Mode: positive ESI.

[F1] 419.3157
57.0706=49% = C4H9+
71.0862=93% = C5H11+
74.0968=7%
78.9616=6%
85.1018=53% = C6H13+
149.0233=100% = C8H5O3+
218.2717=18%
223.7548=6%
What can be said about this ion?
Likely formula C26H42O4 ([M+H]+, ion C26H43O4+). Class: Benzene and substituted derivatives. Estimated probability 0.97. RT 0.3 min.
Chance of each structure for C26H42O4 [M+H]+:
  Diisononyl phthalate, CC(C)CCCCCCOC(=O)c1ccccc1C(=O)OCCCCCCC(C)C 30%
  Bis(3,5,5-trimethylhexyl) phthalate, CC(CCOC(=O)c1ccccc1C(=O)OCCC(C)CC(C)(C)C)CC(C)(C)C 5%
  bis(2,4-dimethylheptyl) benzene-1,2-dicarboxylate, CCCC(C)CC(C)COC(=O)c1ccccc1C(=O)OCC(C)CC(C)CCC 3%
  not listed 62%

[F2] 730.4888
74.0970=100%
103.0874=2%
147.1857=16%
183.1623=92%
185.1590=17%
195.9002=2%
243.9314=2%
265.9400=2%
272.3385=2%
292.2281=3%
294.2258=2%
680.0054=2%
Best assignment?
By mass alone: 74.0970 C4H12N+. Ranked ion formulas (unconfirmed): C42H68NO9+, score 0.52. If right, neutral C42H67NO9, [M+H]+. RT 0.3 min.

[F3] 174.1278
90.9479=6%
118.0651=9% = C8H8N+ (C4H8 lost)
132.0807=21% = C9H10N+ (C3H6 lost)
133.9303=5%
144.0790=3%
151.9392=12%
159.1042=6% = C11H13N+•
174.1278=100% = C12H16N+ (precursor)
Which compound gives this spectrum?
Likely 2,2,4-Trimethyl-1,2-dihydroquinoline, CC1=CC(C)(C)Nc2ccccc21 (C12H15N, [M+H]+). Estimated probability 0.79. RT 0.4 min.
Chance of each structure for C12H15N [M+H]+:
  2,2,4-Trimethyl-1,2-dihydroquinoline, CC1=CC(C)(C)Nc2ccccc21 79%
  not listed 21%

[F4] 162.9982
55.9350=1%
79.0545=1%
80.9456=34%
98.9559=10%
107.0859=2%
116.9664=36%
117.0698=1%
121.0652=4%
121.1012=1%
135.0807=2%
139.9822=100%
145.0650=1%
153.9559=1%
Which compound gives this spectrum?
Likely inorganic or metal-containing ion. Estimated probability 0.80. RT 0.4 min.

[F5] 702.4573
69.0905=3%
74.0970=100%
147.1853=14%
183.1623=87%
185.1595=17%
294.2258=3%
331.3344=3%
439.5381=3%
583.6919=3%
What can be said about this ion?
By mass alone: 74.0970 C4H12N+. Ranked ion formulas (unconfirmed): C40H64NO9+, score 0.29. RT 0.4 min.

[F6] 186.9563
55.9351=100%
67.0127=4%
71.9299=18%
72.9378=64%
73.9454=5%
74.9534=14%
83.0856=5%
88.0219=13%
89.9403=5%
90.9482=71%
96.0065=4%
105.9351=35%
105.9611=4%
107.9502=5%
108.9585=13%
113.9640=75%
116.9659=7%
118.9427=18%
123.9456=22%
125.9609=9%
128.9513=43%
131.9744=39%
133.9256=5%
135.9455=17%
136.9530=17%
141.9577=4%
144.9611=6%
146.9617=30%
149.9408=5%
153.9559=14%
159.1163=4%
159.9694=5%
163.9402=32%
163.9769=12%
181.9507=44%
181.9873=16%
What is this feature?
Likely inorganic or metal-containing ion. Estimated probability 0.80. RT 0.5 min.

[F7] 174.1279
61.0643=2%
92.9023=3%
118.0654=6% = C8H8N+ (C4H8 lost)
132.0811=23% = C9H10N+ (C3H6 lost)
133.9297=4%
145.0890=7% = C10H11N+•
150.9430=3%
151.9392=13%
159.1045=6% = C11H13N+•
174.1278=100% = C12H16N+ (precursor)
Best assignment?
Likely 2,2,4-Trimethyl-1,2-dihydroquinoline, CC1=CC(C)(C)Nc2ccccc21 (C12H15N, [M+H]+). Class: Quinolines and derivatives. Estimated probability 0.81. RT 0.5 min.
Chance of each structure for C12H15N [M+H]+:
  2,2,4-Trimethyl-1,2-dihydroquinoline, CC1=CC(C)(C)Nc2ccccc21 81%
  not listed 19%

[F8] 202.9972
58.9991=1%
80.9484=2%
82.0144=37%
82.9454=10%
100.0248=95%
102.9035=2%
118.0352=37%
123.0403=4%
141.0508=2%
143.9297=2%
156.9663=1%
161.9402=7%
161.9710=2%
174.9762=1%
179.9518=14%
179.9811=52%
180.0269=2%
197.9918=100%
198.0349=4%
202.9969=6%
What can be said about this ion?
Reads as magnesium adduct ion (MgC4H7N2O4S+). Estimated probability 0.50. RT 0.7 min.

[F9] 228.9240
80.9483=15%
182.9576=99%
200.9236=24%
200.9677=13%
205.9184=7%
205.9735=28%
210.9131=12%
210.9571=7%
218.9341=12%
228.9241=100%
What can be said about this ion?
Likely inorganic or metal-containing ion. Estimated probability 0.80. RT 0.7 min.

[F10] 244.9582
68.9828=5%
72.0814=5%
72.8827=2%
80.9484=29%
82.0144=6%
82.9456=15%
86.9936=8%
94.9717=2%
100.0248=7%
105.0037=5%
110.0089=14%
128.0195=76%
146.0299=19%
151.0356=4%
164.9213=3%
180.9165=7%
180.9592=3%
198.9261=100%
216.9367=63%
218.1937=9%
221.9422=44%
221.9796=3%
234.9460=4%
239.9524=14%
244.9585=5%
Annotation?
Likely inorganic or metal-containing ion. Estimated probability 0.80. RT 0.7 min.

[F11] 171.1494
55.0549=9% = C4H7+ (C5H12N2O lost)
69.0705=2%
70.9984=2%
72.0450=84% = C3H6NO+ (C6H13N lost)
73.0139=2%
83.0861=22% = C6H11+ (C3H8N2O lost)
89.0715=100% = C3H9N2O+ (C6H10 lost)
91.0246=10%
100.1123=5% = C6H14N+ (C3H5NO lost)
101.1412=1%
107.0856=1%
109.0355=3%
109.8710=2%
130.0167=1%
140.9700=2%
153.0528=1%
158.9810=1%
171.1493=87% = C9H19N2O+ (precursor)
Best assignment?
Likely formula C9H18N2O ([M+H]+, ion C9H19N2O+). Estimated probability 0.89. RT 0.8 min.
Chance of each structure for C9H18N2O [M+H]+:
  3-Cyclohexyl-1,1-dimethylurea, CN(C)C(=O)NC1CCCCC1 14%
  not listed 86%

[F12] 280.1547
80.9484=2%
85.0291=1% = C4H5O2+ (C11H17NO2 lost)
87.0449=2% = C4H7O2+ (C11H15NO2 lost)
110.0603=2% = C6H8NO+ (C9H14O3 lost)
110.0968=24% = C7H12N+ (C8H10O4 lost)
119.1537=1%
150.0920=2% = C9H12NO+ (C6H10O3 lost)
160.0626=1%
164.9209=10%
192.1016=1% = C11H14NO2+ (C4H8O2 lost)
194.1182=1% = C11H16NO2+ (C4H6O2 lost)
216.1025=2% = C13H14NO2+ (C2H8O2 lost)
218.1175=3% = C13H16NO2+ (C2H6O2 lost)
219.7524=2%
219.7777=2%
220.1338=3% = C13H18NO2+ (C2H4O2 lost)
234.1105=2%
236.1646=1% = C14H22NO2+ (CO2 lost)
237.1599=12%
245.1137=1%
262.1057=3%
262.1467=2%
263.1393=2%
280.1555=100% = C15H22NO4+ (precursor)
Best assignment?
Ion formula C15H22NO4+; adduct and structure open. This scan alone may not settle the call. Estimated probability 0.96. RT 0.9 min.

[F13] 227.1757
55.0549=6% = C4H7+ (C8H16N2O2 lost)
57.0703=3%
69.0704=3%
70.0657=7% = C4H8N+ (C8H15NO2 lost)
70.9090=3%
83.0861=6% = C6H11+ (C6H12N2O2 lost)
96.0811=6% = C6H10N+ (C6H13NO2 lost)
100.1125=100% = C6H14N+ (C6H9NO2 lost)
114.0915=15% = C6H12NO+ (C6H11NO lost)
121.0648=3%
123.0911=3%
136.0755=3%
149.0600=4%
164.0701=3%
167.0816=7%
181.0974=5%
182.0815=9%
203.9748=3%
209.0929=7%
209.1291=10%
209.1639=17%
210.0759=14%
210.1677=5%
227.1772=55% = C12H23N2O2+ (precursor)
What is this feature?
Best ion formula, uncertain: C12H23N2O2+. This scan alone may not settle the call. Estimated probability 0.87. RT 0.9 min.

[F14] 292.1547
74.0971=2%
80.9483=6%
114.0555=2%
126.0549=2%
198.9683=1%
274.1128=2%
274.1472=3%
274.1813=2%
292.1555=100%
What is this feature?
Ion formula C16H22NO4+; adduct and structure open. This scan alone may not settle the call. RT 0.9 min.

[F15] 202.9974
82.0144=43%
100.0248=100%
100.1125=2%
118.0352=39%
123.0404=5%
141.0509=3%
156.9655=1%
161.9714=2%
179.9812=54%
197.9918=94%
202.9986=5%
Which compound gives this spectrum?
Reads as magnesium adduct ion (MgC4H7N2O4S+). Estimated probability 0.50. RT 0.9 min.

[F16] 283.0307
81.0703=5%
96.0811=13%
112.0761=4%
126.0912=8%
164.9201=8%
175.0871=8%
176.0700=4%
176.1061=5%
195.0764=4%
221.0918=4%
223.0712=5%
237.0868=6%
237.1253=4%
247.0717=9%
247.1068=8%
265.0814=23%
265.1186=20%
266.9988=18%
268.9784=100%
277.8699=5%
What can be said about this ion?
Likely inorganic or metal-containing ion. This scan alone may not settle the call. Estimated probability 0.78. RT 0.9 min.

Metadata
Source given for the study: environmental samples
Acquired on: Q Exactive HF
Preparation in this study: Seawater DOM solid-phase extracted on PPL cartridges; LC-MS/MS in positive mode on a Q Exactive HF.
Sample: material: seawater dissolved organic matter; extract: PPL solid-phase extraction; method: LC-MS/MS positive mode, Q Exactive HF; setting: incubation experiment E2
Title: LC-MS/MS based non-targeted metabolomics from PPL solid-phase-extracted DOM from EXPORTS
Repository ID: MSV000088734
